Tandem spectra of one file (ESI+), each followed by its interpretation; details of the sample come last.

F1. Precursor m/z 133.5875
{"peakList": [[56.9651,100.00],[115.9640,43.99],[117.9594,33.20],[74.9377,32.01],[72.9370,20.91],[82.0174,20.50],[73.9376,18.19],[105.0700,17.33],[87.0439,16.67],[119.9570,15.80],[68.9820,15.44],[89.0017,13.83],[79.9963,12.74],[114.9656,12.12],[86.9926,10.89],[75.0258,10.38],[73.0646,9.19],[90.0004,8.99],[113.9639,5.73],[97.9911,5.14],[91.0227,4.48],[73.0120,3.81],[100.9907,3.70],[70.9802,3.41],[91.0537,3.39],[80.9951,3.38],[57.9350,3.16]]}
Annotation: Not annotated. RT = 52 s

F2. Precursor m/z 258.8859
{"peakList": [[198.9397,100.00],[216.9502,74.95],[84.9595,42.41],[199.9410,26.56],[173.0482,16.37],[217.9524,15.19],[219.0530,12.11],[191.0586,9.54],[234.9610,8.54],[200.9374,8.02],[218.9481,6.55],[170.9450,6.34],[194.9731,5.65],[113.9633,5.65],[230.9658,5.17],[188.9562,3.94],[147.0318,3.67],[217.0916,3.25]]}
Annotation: Reads as inorganic or metal-containing ion. RT = 53 s

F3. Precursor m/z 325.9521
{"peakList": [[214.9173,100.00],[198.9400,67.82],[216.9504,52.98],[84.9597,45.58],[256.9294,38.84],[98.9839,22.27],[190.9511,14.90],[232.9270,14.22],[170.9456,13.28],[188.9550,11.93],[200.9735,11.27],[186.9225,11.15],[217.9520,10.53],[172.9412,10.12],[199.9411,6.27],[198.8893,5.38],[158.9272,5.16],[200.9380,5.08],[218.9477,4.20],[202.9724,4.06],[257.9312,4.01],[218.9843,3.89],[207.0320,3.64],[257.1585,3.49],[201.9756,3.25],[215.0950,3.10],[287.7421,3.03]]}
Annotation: Reads as inorganic or metal-containing ion. RT = 59 s

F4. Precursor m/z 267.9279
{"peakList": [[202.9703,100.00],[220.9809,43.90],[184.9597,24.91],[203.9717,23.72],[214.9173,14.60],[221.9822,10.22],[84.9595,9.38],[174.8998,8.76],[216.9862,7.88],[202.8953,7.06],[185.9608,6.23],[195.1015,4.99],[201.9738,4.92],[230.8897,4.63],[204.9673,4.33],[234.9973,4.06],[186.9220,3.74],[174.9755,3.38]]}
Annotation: Reads as inorganic or metal-containing ion. RT = 60 s

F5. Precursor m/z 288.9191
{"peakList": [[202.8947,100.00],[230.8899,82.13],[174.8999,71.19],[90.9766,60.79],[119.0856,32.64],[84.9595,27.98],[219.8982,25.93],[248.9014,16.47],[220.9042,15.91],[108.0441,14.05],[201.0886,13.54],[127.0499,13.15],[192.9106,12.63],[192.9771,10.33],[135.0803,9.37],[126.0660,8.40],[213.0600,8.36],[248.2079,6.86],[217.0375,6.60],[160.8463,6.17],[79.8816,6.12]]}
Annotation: Reads as inorganic or metal-containing ion. RT = 65 s

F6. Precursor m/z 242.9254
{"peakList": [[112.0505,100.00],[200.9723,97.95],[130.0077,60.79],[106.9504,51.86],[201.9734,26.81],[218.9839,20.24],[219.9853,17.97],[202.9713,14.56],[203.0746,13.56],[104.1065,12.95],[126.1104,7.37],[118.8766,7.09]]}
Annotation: Reads as inorganic or metal-containing ion. This scan alone may not settle the call. RT = 67 s

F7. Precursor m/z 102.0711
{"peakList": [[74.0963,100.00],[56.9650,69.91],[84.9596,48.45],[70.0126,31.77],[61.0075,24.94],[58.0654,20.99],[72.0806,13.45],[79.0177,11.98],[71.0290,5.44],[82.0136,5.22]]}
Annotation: No confident match or formula. RT = 68 s

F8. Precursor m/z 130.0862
{"peakList": [[70.0651,100.00,"C4H8N+"],[84.0807,84.42,"C5H10N+"],[130.0862,51.56,"precursor"],[113.9636,18.19],[75.0260,9.23],[84.0113,8.64],[112.0868,6.73],[112.0061,6.31],[70.9798,5.30],[85.0838,5.02],[88.1120,4.52],[71.0686,4.50],[70.9417,4.06],[111.9682,3.87],[88.9901,3.50],[73.0645,3.17]]}
Annotation: Ion C6H12NO2+, likely [M+H]+ of C6H11NO2; structure open. This scan alone may not settle the call. RT = 69 s

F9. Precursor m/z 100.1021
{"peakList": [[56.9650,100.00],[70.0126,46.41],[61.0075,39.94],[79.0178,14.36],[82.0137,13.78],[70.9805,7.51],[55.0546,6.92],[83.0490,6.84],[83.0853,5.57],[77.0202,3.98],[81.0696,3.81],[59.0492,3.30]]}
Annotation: Unknown. RT = 70 s

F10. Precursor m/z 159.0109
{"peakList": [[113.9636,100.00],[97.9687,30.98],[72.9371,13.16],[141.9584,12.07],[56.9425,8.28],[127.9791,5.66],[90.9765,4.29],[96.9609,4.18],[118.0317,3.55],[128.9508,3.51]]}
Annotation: Reads as inorganic or metal-containing ion. RT = 70 s

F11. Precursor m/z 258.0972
{"peakList": [[258.0969,100.00,"precursor"],[96.0442,25.76,"C5H6NO+"],[217.0679,22.27],[104.1071,7.40],[168.0652,5.79,"C8H10NO3+"],[240.0874,2.76,"C11H14NO5+"],[122.9245,1.60],[198.9684,1.48],[97.0280,1.46,"C5H5O2+"],[116.0702,1.32,"C5H10NO2+"],[85.0280,1.12,"C4H5O2+"],[156.9557,0.98],[60.0449,0.93],[126.0547,0.88],[126.9617,0.85]]}
Annotation: Best ion formula, uncertain: C11H16NO6+. RT = 73 s

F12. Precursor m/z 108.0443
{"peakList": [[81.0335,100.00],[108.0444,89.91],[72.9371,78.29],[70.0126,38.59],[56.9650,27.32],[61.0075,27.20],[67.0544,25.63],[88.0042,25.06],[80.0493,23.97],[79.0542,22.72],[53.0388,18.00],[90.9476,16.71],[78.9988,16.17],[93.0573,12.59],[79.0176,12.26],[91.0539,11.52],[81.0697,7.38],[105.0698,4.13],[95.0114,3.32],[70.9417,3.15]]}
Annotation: Ion C6H6NO+, likely [M+H]+ of C6H5NO; structure open. RT = 74 s

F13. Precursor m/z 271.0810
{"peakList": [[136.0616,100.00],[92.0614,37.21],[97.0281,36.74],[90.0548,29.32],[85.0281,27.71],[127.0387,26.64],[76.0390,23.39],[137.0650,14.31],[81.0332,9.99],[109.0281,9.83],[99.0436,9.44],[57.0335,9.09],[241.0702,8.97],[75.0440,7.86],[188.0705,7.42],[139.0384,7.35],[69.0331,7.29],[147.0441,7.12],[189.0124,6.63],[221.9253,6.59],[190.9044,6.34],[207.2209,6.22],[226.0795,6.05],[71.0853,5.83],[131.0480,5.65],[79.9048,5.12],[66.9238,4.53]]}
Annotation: Best ion formula, uncertain: C12H15O7+. Some main peaks are unassigned, so the spectrum may be mixed. RT = 79 s

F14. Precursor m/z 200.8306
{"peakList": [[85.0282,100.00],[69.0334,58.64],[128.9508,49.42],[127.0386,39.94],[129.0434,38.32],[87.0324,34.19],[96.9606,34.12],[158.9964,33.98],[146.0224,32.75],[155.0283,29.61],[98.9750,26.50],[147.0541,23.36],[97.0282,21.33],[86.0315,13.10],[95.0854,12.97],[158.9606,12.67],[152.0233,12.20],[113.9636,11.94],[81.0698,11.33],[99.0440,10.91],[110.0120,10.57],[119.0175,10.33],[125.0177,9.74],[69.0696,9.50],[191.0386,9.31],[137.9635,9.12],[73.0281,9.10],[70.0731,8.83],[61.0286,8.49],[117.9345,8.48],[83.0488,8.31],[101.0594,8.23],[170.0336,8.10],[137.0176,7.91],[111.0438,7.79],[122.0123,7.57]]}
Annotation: Not annotated. RT = 80 s

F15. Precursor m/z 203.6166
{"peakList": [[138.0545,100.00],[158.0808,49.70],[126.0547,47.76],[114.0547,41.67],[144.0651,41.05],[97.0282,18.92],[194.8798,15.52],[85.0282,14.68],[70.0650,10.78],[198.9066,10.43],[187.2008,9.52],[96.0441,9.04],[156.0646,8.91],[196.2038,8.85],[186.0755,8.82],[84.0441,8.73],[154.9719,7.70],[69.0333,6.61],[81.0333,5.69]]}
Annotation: Unassigned. RT = 81 s

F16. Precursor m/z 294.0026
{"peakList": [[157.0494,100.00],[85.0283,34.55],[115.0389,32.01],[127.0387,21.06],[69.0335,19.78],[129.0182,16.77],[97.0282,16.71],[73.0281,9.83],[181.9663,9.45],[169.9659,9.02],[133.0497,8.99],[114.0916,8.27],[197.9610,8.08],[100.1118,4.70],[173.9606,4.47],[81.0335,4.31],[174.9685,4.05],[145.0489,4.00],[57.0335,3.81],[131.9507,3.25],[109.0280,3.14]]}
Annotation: Small ions: 157.0494 C7H9O4+, 129.0182 C5H5O4+, 127.0387 C6H7O3+, 115.0389 C5H7O3+, 97.0282 C5H5O2+, 85.0283 C4H5O2+, 73.0281 C3H5O2+, 69.0335 C4H5O+. RT = 81 s

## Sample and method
Listed for the study as a whole: Aspergillaceae sp., Meruliaceae sp.
Acquired on: Q Exactive Plus
Preparation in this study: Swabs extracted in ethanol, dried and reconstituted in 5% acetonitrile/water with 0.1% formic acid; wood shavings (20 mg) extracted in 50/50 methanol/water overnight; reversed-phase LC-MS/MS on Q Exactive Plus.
Sample: material: unwetted wood shavings; extract: 50/50 methanol/water
Project: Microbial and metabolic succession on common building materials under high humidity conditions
